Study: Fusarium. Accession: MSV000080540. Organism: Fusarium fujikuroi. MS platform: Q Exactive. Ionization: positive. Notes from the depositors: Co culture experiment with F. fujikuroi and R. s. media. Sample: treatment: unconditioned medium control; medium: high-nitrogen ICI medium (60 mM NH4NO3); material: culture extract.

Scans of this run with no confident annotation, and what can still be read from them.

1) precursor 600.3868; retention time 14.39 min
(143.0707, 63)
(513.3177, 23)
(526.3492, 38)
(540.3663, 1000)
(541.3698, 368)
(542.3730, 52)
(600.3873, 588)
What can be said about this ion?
Tentative composition C33H55NNaO7+. Confidence 0.53.
Peak formulas, by exact mass: 540.3663 C31H51NNaO5+ loss of C2H4O2 | 600.3873 C33H55NNaO7+ precursor

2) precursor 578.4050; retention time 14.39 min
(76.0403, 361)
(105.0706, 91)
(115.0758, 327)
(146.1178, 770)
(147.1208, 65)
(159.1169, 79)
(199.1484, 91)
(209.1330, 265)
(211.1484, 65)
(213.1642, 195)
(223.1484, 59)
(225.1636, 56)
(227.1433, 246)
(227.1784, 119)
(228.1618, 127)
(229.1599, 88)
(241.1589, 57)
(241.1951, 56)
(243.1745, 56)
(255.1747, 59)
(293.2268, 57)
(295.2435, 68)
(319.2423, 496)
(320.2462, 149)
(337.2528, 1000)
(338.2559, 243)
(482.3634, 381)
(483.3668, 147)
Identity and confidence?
Likely formula C33H55NO7 ([M+H]+, ion C33H56NO7+). Class: Steroids and steroid derivatives. Confidence 0.95.
Peak formulas, by exact mass: 76.0403 C2H6NO2+ | 105.0706 C8H9+ | 115.0758 C6H11O2+ | 146.1178 C7H16NO2+ | 159.1169 C12H15+ | 199.1484 C15H19+ | 209.1330 C16H17+ | 211.1484 C16H19+ | 213.1642 C16H21+ | 223.1484 C17H19+ | 225.1636 C17H21+ | 227.1433 C16H19O+ | 229.1599 C16H21O+ | 241.1589 C17H21O+ | 241.1951 C18H25+ | 243.1745 C17H23O+ | 255.1747 C18H23O+ | 293.2268 C22H29+ | 295.2435 C22H31+ | 482.3634 C31H48NO3+ loss of C2H8O4

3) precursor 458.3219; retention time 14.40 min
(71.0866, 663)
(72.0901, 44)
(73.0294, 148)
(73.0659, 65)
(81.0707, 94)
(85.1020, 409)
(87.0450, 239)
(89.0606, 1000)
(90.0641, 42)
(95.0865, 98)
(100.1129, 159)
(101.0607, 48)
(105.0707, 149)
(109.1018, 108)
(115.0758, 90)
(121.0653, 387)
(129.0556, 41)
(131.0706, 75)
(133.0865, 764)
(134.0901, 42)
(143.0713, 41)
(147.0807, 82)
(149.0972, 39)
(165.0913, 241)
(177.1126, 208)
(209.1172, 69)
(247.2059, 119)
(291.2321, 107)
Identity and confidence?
Fragments with one fitting formula: 133.0865 C6H13O3+, 131.0706 C6H11O3+, 121.0653 C8H9O+, 115.0758 C6H11O2+, 109.1018 C8H13+, 105.0707 C8H9+, 100.1129 C6H14N+, 95.0865 C7H11+, 89.0606 C4H9O2+, 87.0450 C4H7O2+, 85.1020 C6H13+, 81.0707 C6H9+, 73.0294 C3H5O2+.

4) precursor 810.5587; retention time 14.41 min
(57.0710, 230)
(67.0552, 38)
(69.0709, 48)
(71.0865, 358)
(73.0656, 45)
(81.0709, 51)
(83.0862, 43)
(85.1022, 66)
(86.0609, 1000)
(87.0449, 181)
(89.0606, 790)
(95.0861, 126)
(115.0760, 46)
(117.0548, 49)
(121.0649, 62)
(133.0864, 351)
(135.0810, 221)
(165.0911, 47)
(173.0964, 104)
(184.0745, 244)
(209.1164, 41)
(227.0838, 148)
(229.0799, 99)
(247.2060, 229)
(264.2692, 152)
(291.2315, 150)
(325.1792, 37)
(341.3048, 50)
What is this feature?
Fragments with one fitting formula: 135.0810 C9H11O+, 133.0864 C6H13O3+, 95.0861 C7H11+, 89.0606 C4H9O2+, 87.0449 C4H7O2+, 86.0609 C4H8NO+, 85.1022 C6H13+, 81.0709 C6H9+.

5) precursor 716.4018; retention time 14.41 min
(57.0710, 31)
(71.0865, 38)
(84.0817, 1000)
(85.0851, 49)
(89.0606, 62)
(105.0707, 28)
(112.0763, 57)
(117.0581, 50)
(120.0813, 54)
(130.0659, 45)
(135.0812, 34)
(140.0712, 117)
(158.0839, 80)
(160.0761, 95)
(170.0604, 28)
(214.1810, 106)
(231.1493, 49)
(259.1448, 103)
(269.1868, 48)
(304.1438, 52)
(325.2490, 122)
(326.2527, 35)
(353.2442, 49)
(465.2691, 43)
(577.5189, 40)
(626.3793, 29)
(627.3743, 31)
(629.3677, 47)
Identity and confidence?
Fragments with one fitting formula: 140.0712 C7H10NO2+, 120.0813 C8H10N+, 112.0763 C6H10NO+, 89.0606 C4H9O2+, 84.0817 C5H10N+.

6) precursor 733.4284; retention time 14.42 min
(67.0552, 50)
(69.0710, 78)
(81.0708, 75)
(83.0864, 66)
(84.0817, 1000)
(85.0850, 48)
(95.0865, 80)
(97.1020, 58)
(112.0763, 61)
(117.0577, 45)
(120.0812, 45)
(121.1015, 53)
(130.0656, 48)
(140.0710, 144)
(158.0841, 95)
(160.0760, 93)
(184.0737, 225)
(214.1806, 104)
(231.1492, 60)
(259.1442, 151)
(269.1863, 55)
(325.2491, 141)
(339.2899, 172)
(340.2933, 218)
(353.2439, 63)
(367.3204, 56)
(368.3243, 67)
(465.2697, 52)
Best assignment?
Fragments with one fitting formula: 140.0710 C7H10NO2+, 121.1015 C9H13+, 112.0763 C6H10NO+, 97.1020 C7H13+, 95.0865 C7H11+, 84.0817 C5H10N+, 83.0864 C6H11+, 81.0708 C6H9+.

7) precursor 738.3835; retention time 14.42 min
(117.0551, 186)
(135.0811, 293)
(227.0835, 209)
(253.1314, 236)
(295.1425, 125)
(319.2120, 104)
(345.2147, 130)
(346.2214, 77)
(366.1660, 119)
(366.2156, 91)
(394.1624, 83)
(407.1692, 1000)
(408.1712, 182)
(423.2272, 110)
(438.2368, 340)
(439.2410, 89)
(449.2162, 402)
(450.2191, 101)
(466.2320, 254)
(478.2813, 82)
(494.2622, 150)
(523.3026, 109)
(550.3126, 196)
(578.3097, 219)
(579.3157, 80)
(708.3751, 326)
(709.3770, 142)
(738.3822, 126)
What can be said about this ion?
Mass differences fit CH2O to 708.3751. Fragments with one fitting formula: 135.0811 C9H11O+, 117.0551 C5H9O3+.

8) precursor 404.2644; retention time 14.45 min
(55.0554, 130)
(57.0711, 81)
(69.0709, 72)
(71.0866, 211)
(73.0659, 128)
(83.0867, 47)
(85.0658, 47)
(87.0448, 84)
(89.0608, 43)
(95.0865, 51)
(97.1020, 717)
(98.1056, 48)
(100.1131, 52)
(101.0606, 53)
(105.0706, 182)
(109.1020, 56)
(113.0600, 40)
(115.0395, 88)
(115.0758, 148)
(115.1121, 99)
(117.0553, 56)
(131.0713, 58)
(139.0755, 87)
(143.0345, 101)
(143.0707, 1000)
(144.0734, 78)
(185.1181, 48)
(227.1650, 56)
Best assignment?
Likely formula C20H34O7 ([M+NH4]+, ion C20H38NO7+). Confidence 0.86.
Peak formulas, by exact mass: 69.0709 C5H9+ | 71.0866 C5H11+ | 73.0659 C4H9O+ | 83.0867 C6H11+ | 85.0658 C5H9O+ | 87.0448 C4H7O2+ | 89.0608 C4H9O2+ | 95.0865 C7H11+ | 97.1020 C7H13+ | 101.0606 C5H9O2+ | 105.0706 C8H9+ | 109.1020 C8H13+ | 113.0600 C6H9O2+ | 115.0395 C5H7O3+ | 115.0758 C6H11O2+ | 115.1121 C7H15O+ | 117.0553 C5H9O3+ | 131.0713 C6H11O3+ | 139.0755 C8H11O2+ | 143.0345 C6H7O4+ | 185.1181 C10H17O3+ | 227.1650 C13H23O3+

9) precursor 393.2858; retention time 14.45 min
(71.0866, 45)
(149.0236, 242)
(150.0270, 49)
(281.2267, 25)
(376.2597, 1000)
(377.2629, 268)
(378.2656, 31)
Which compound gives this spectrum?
Tentative composition C21H37N4O3+. Confidence 0.64.
Chance of each structure for C21H33N3O3 [M+NH4]+: 0.25 CC(C)(C)C(=O)Nc1cc(NC(=O)C(C)(C)C)cc(NC(=O)C(C)(C)C)c1 | 0.75 something else
Peak formulas, by exact mass: 71.0866 C5H11+ | 149.0236 C8H5O3+ | 376.2597 C21H34N3O3+ loss of NH3

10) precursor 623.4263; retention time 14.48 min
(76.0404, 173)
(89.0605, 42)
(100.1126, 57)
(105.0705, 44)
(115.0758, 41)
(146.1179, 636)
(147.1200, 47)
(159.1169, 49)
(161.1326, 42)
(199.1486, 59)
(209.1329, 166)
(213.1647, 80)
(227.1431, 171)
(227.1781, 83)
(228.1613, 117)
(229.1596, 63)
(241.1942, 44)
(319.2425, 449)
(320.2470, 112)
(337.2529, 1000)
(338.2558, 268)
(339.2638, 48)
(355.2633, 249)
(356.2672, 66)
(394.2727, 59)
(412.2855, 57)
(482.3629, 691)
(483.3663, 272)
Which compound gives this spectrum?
Tentative composition C34H59N2O8+. Confidence 0.82.
Peak formulas, by exact mass: 76.0404 C2H6NO2+ | 100.1126 C6H14N+ | 105.0705 C8H9+ | 115.0758 C6H11O2+ | 146.1179 C7H16NO2+ | 159.1169 C12H15+ | 161.1326 C12H17+ | 199.1486 C15H19+ | 209.1329 C16H17+ | 213.1647 C16H21+ | 227.1431 C16H19O+ | 229.1596 C16H21O+ | 319.2425 C24H31+ | 337.2529 C24H33O+ | 339.2638 C19H35N2O3+ | 355.2633 C24H35O2+ | 482.3629 C31H48NO3+

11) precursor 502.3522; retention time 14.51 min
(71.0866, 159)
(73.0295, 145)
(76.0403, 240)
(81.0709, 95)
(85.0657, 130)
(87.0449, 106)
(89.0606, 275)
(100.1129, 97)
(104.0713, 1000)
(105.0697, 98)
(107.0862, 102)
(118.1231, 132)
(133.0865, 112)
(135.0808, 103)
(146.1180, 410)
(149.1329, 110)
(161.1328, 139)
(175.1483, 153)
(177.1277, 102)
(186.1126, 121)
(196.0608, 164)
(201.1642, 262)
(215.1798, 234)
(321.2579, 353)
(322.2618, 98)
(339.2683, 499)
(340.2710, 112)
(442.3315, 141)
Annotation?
Tentative composition C30H48NO5+. Confidence 0.82.
Peak formulas, by exact mass: 71.0866 C5H11+ | 73.0295 C3H5O2+ | 76.0403 C2H6NO2+ | 81.0709 C6H9+ | 85.0657 C5H9O+ | 87.0449 C4H7O2+ | 100.1129 C6H14N+ | 104.0713 C4H10NO2+ | 105.0697 C8H9+ | 107.0862 C8H11+ | 118.1231 C6H16NO+ | 135.0808 C9H11O+ | 146.1180 C7H16NO2+ | 149.1329 C11H17+ | 161.1328 C12H17+ | 175.1483 C13H19+ | 177.1277 C12H17O+ | 186.1126 C9H16NO3+ | 196.0608 C9H10NO4+ | 201.1642 C15H21+ | 215.1798 C16H23+ | 321.2579 C24H33+ | 339.2683 C24H35O+ | 442.3315 C28H44NO3+ loss of C2H4O2

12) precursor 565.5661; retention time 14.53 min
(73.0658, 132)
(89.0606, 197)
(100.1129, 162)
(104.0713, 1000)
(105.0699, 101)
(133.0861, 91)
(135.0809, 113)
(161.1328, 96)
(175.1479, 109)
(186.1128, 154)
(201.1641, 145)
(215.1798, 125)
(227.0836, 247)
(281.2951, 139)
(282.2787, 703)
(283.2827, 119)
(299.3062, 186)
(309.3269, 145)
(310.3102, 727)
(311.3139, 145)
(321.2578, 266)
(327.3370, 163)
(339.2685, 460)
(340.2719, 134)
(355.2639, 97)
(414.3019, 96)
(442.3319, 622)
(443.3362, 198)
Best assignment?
Tentatively N-[2-(hexadecanoylamino)ethyl]octadecanamide, CCCCCCCCCCCCCCCCCC(=O)NCCNC(=O)CCCCCCCCCCCCCCC or a related isomer (C36H72N2O2, [M+H]+). A better scan would help confirm this. Confidence 0.69.
Chance of each structure for C36H72N2O2 [M+H]+: 0.69 N-[2-(hexadecanoylamino)ethyl]octadecanamide, CCCCCCCCCCCCCCCCCC(=O)NCCNC(=O)CCCCCCCCCCCCCCC | 0.31 something else
Peak formulas, by exact mass: 73.0658 C4H9O+ | 100.1129 C6H14N+ | 104.0713 C4H10NO2+ | 105.0699 C8H9+ | 135.0809 C9H11O+ | 161.1328 C12H17+ | 175.1479 C13H19+ | 201.1641 C15H21+ | 215.1798 C16H23+ | 281.2951 C18H37N2+ | 282.2787 C18H36NO+ | 299.3062 C18H39N2O+ | 309.3269 C20H41N2+ | 310.3102 C20H40NO+ | 327.3370 C20H43N2O+

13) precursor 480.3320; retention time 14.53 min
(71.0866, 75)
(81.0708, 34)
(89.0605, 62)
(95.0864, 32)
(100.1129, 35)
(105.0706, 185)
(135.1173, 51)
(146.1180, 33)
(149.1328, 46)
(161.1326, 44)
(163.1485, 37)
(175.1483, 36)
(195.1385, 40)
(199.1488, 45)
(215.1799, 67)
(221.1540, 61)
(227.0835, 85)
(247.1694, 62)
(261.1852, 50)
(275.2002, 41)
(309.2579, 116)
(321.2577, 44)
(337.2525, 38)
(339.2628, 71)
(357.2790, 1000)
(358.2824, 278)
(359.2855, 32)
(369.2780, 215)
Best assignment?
Tentative composition C27H46NO6+. Class: Steroids and steroid derivatives. Confidence 0.88.
Peak formulas, by exact mass: 71.0866 C5H11+ | 105.0706 C8H9+ | 135.1173 C10H15+ | 149.1328 C11H17+ | 161.1326 C12H17+ | 195.1385 C12H19O2+ | 199.1488 C15H19+ | 215.1799 C16H23+ | 221.1540 C14H21O2+ | 247.1694 C16H23O2+ | 261.1852 C17H25O2+ | 275.2002 C18H27O2+ | 321.2577 C24H33+ | 357.2790 C24H37O2+ | 369.2780 C25H37O2+

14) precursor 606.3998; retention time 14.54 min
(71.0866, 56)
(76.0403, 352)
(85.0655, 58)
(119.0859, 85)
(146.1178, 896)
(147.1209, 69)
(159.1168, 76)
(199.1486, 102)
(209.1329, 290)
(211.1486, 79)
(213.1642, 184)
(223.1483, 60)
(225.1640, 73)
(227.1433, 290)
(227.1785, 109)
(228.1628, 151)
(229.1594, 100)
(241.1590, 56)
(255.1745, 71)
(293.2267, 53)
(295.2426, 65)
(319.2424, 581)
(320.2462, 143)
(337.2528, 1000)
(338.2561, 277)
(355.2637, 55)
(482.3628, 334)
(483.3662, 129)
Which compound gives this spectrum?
Tentative composition C34H56NO8+. Confidence 0.82.
Peak formulas, by exact mass: 71.0866 C5H11+ | 76.0403 C2H6NO2+ | 85.0655 C5H9O+ | 119.0859 C9H11+ | 146.1178 C7H16NO2+ | 159.1168 C12H15+ | 199.1486 C15H19+ | 209.1329 C16H17+ | 211.1486 C16H19+ | 213.1642 C16H21+ | 223.1483 C17H19+ | 225.1640 C17H21+ | 227.1433 C16H19O+ | 229.1594 C16H21O+ | 241.1590 C17H21O+ | 255.1745 C18H23O+ | 293.2267 C22H29+ | 295.2426 C22H31+ | 319.2424 C24H31+ | 337.2528 C24H33O+ | 355.2637 C24H35O2+ | 482.3628 C31H48NO3+

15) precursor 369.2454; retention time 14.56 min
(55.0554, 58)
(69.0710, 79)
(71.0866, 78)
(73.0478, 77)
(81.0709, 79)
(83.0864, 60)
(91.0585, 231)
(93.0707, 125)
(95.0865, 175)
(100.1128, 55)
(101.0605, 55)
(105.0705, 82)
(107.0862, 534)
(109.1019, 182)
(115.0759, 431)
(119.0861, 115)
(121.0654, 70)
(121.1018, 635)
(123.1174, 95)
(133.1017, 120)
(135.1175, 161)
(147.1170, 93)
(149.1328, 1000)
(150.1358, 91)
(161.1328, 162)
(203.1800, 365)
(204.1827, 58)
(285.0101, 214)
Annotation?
Fragments with one fitting formula: 161.1328 C12H17+, 149.1328 C11H17+, 147.1170 C11H15+, 135.1175 C10H15+, 133.1017 C10H13+, 123.1174 C9H15+, 121.1018 C9H13+, 121.0654 C8H9O+, 119.0861 C9H11+, 115.0759 C6H11O2+, 109.1019 C8H13+, 107.0862 C8H11+, 105.0705 C8H9+, 101.0605 C5H9O2+, 100.1128 C6H14N+, 95.0865 C7H11+, 93.0707 C7H9+, 83.0864 C6H11+, 81.0709 C6H9+. Candidate ion formulas, none certain: C21H37O3S+ (89% of fragment height).
